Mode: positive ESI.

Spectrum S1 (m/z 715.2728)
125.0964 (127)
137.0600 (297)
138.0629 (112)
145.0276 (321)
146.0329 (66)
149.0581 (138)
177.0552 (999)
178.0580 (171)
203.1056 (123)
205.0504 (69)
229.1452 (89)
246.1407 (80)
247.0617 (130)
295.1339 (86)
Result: Tentative composition C40H43O12+. Estimated probability 0.58. Observed at 5.2 min.
Chance of each structure for C40H42O12 [M+H]+: COc1cc(C=CC(=O)OCC(Cc2ccc(O)c(OC)c2)C(COC(=O)C=Cc2ccc(O)c(OC)c2)Cc2ccc(O)c(OC)c2)ccc1O (0.30); COc1ccc(C=CC(=O)OCC(Cc2ccc(O)c(OC)c2)C(COC(=O)C=Cc2ccc(O)c(OC)c2)Cc2ccc(O)c(OC)c2)cc1O (0.12); not listed (0.58)
Annotated peaks: 125.0964 = C8H13O+; 137.0600 = C8H9O2+; 145.0276 = C9H5O2+; 177.0552 = C10H9O3+; 203.1056 = C13H15O2+; 205.0504 = C11H9O4+; 247.0617 = C13H11O5+; 295.1339 = C19H19O3+

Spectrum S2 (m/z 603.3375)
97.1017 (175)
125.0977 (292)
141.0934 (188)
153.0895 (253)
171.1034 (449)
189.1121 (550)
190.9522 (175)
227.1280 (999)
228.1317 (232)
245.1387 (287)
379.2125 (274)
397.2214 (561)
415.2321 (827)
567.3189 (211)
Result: Tentative composition C30H51O12+. Estimated probability 0.62. Observed at 5.3 min.
Annotated peaks: 97.1017 = C7H13+; 189.1121 = C9H17O4+; 227.1280 = C12H19O4+; 245.1387 = C12H21O5+; 379.2125 = C21H31O6+; 397.2214 = C21H33O7+; 415.2321 = C21H35O8+; 567.3189 = C30H47O10+ loss of 2 H2O

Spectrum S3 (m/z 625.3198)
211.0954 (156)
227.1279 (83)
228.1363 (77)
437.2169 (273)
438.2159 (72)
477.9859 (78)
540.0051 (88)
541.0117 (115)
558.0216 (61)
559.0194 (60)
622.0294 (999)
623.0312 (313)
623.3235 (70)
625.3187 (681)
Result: The ion is C30H50NaO12+. Much of the strong signal is not assigned to this ion. Observed at 5.3 min.

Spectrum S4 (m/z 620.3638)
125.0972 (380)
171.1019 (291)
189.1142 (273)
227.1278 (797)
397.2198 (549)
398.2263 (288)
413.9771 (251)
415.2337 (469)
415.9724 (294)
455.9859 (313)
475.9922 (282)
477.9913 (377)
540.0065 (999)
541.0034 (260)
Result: The ion is C30H54NO12+. Much of the strong signal is not assigned to this ion. Observed at 5.3 min.

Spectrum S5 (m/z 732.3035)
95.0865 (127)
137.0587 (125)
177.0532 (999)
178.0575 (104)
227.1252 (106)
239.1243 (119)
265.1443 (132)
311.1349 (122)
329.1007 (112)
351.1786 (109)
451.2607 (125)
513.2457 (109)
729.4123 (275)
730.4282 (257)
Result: Tentative composition C40H46NO12+. This scan alone may not settle the call. Observed at 5.3 min.

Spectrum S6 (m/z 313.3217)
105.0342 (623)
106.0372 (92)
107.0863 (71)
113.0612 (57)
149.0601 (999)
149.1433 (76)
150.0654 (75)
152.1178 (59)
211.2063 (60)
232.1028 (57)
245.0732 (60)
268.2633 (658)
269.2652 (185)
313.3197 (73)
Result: Tentative composition C19H41N2O+. Observed at 5.3 min.

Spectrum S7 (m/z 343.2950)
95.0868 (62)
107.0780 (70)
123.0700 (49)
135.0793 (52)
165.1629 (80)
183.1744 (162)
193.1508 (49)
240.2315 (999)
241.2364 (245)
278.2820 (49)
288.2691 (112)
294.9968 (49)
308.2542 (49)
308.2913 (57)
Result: The ion is C19H39N2O3+. This scan alone may not settle the call. Estimated probability 0.98. Observed at 5.4 min.
Annotated peaks: 165.1629 = C12H21+; 183.1744 = C12H23O+; 240.2315 = C15H30NO+

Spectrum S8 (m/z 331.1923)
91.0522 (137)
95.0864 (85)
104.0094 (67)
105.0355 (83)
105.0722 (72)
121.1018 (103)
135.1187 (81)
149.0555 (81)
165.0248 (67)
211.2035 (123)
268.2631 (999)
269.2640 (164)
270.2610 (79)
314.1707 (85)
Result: Low-mass fragments fit 121.1018 C9H13+, 95.0864 C7H11+. No confident formula. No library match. Observed at 5.5 min.

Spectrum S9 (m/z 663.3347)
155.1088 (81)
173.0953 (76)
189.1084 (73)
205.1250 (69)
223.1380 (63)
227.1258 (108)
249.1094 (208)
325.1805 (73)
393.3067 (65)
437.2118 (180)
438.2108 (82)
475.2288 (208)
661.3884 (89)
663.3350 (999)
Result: Tentative composition C33H52NaO12+. This ion alone may not settle the call. Observed at 5.5 min.

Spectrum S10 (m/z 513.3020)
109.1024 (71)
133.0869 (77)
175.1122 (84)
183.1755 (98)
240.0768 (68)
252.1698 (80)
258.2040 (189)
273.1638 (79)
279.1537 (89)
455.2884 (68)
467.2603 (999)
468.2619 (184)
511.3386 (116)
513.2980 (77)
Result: Precursor loses C2H6O to 467.2603. Low-mass fragments fit 133.0869 C6H13O3+. No confident formula. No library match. Observed at 5.5 min.

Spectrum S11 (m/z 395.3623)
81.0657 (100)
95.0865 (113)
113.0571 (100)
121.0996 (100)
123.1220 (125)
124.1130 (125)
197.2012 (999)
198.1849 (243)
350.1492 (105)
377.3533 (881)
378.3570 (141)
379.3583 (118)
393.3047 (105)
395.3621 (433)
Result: Tentative composition C24H47N2O2+. Estimated probability 0.84. Observed at 5.6 min.
Annotated peaks: 95.0865 = C7H11+; 124.1130 = C8H14N+; 197.2012 = C12H25N2+; 198.1849 = C12H24NO+; 377.3533 = C24H45N2O+ loss of H2O; 395.3621 = precursor

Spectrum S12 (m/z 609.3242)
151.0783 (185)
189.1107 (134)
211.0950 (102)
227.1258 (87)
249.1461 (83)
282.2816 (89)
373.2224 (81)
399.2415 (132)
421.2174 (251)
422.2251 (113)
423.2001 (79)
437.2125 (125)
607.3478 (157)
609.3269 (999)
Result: Tentative composition C30H50NaO11+. Observed at 5.6 min.
Annotated peaks: 211.0950 = C9H16NaO4+; 227.1258 = C10H20NaO4+; 249.1461 = C13H22NaO3+; 373.2224 = C19H33O7+; 421.2174 = C21H34NaO7+; 422.2251 = C21H35NaO7+•; 437.2125 = C21H34NaO8+; 609.3269 = precursor

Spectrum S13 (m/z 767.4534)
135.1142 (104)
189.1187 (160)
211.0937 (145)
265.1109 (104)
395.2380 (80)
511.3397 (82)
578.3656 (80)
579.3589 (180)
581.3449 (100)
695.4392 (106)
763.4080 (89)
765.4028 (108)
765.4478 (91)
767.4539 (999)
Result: Tentative composition C39H68NaO13+. This ion alone may not settle the call. Observed at 5.6 min.

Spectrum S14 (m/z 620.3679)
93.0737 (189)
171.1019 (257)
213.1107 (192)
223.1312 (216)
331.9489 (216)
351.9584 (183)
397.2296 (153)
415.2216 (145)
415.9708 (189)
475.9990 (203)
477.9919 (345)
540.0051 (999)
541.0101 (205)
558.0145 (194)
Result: The ion is C30H54NO12+. This scan alone may not settle the call. Much of the strong signal is not assigned to this ion. Observed at 5.7 min.

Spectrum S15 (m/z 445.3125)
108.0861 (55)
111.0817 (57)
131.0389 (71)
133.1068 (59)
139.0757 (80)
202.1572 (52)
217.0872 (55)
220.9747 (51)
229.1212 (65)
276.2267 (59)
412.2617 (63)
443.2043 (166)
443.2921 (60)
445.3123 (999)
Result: Tentative composition C22H46NaO7+. This ion alone may not settle the call. Observed at 5.9 min.

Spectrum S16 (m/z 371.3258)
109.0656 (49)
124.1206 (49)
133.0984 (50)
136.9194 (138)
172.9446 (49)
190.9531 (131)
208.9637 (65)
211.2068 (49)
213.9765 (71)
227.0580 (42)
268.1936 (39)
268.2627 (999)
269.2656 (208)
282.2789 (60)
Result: Tentative composition C21H43N2O3+. Estimated probability 0.60. Observed at 5.9 min.
Annotated peaks: 109.0656 = C7H9O+; 211.2068 = C14H27O+; 268.2627 = C17H34NO+; 282.2789 = C18H36NO+ loss of C3H7NO2

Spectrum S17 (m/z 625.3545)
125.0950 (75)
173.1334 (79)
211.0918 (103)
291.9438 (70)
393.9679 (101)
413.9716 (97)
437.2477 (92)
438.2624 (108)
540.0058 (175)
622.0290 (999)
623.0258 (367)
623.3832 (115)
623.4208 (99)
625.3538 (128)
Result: Tentative composition C40H49O6+. This spectrum alone may not be enough to confirm it. Much of the strong signal is not assigned to this ion. Observed at 5.9 min.

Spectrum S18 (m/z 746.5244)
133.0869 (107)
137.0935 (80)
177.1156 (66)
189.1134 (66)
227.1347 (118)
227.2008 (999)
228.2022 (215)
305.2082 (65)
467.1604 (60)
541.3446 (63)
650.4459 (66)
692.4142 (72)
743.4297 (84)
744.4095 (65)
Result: Tentative composition C36H76NO14+. Estimated probability 0.58. Observed at 6.2 min.
Annotated peaks: 133.0869 = C6H13O3+; 189.1134 = C9H17O4+; 227.2008 = C14H27O2+; 650.4459 = C33H64NO11+ loss of C3H12O3

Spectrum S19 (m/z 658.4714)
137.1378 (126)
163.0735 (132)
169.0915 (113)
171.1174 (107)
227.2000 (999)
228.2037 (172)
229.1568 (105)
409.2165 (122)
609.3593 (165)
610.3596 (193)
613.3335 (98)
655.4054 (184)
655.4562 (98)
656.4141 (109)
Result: Low-mass fragments fit 171.1174 C13H15+. No confident formula. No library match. Observed at 6.3 min.

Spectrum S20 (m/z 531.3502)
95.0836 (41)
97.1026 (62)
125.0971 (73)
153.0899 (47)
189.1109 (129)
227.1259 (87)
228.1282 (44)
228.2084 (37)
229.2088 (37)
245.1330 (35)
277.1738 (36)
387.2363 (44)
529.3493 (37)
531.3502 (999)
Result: The ion is C28H51O9+. This scan alone may not settle the call. Observed at 6.3 min.

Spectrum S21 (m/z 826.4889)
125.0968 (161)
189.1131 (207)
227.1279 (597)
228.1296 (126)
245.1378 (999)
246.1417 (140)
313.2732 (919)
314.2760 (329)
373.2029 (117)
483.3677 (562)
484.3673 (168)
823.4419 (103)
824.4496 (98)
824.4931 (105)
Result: Low-mass fragments fit 125.0968 C8H13O+. No confident formula. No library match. Observed at 6.3 min.

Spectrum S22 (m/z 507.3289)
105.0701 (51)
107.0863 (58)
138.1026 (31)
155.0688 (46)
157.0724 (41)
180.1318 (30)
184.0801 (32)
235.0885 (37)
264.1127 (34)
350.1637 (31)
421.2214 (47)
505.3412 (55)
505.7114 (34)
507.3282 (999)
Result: Tentative composition C27H48NaO7+. This ion alone may not settle the call. Observed at 6.4 min.

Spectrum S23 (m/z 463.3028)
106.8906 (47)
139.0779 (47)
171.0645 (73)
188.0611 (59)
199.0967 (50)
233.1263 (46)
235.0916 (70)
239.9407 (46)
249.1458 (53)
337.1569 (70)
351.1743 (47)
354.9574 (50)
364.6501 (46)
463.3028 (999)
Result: Tentative composition C25H44NaO6+. This ion alone may not settle the call. Observed at 6.4 min.

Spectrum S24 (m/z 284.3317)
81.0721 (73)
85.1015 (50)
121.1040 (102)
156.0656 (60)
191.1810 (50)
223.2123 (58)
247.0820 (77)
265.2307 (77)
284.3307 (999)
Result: Tentative composition C19H42N+. This scan alone may not settle the call. Observed at 6.5 min.

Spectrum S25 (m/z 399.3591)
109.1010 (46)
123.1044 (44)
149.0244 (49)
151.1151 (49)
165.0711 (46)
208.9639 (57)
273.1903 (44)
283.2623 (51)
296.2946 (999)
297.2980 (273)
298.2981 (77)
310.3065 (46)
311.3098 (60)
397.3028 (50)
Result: Likely pendecamaine, CCCCCCCCCCCCCCCC(=O)NCCC[N+](C)(C)CC(=O)[O-] or a close isomer (C23H46N2O3, [M+H]+). Estimated probability 0.77. Observed at 6.5 min.
Chance of each structure for C23H46N2O3 [M+H]+: pendecamaine, CCCCCCCCCCCCCCCC(=O)NCCC[N+](C)(C)CC(=O)[O-] (0.77); not listed (0.23)
Annotated peaks: 109.1010 = C8H13+; 283.2623 = C18H35O2+; 296.2946 = C19H38NO+

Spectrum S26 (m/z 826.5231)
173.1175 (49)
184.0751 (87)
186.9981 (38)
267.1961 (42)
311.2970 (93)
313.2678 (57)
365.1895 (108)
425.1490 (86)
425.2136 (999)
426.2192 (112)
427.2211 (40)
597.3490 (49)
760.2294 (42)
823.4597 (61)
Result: Tentative composition C44H77NO11P+. Estimated probability 0.58. Observed at 6.7 min.
Annotated peaks: 173.1175 = C9H17O3+; 184.0751 = C12H10NO+; 267.1961 = C16H27O3+; 425.1490 = C24H26O5P+

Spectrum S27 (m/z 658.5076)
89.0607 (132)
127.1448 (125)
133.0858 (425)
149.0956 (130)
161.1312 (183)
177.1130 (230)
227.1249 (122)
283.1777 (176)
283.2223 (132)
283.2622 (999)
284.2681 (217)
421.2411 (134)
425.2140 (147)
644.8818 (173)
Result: Likely formula C33H68O11 ([M+NH4]+, ion C33H72NO11+). This scan alone may not settle the call. Estimated probability 0.77. Observed at 6.7 min.
Chance of each structure for C33H68O11 [M+NH4]+: C13-Alcohol-10-ethoxylate, CCCCCCCCCCCCCOCCOCCOCCOCCOCCOCCOCCOCCOCCOCCO (0.39); not listed (0.61)
Annotated peaks: 89.0607 = C4H9O2+; 133.0858 = C6H13O3+; 149.0956 = C10H13O+; 177.1130 = C8H17O4+; 283.1777 = C15H25NO4+•; 283.2622 = C18H35O2+

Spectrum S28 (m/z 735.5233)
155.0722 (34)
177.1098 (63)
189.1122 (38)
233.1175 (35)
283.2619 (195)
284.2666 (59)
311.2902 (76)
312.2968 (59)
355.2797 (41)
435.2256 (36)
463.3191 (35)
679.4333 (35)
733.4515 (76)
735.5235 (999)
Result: Tentative composition C37H76NaO12+. This scan alone may not settle the call. Observed at 7.0 min.

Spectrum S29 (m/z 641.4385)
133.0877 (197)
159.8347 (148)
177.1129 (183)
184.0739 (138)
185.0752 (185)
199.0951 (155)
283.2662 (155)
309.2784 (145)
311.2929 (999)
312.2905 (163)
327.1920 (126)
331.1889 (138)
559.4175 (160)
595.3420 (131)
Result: No confident formula. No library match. Observed at 7.0 min.

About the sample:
Source: Homo sapiens
MS platform: maXis
Study design: Skin swab metabolomics from transplant recipients on immunosuppressant therapy. Swabs were taken from face, hand and axilla at two visits (clinic ). The design supports comparing body sites within the same subjects.
Sample: clinical group: transplant recipients, chronic illness; side: Right; time: clinic visit; material: hand skin swab; treatment: immunosuppressant therapy after organ transplant; method: reverse phase C18, ESI positive, maXis Impact HD; extract: methanol 100%
Study: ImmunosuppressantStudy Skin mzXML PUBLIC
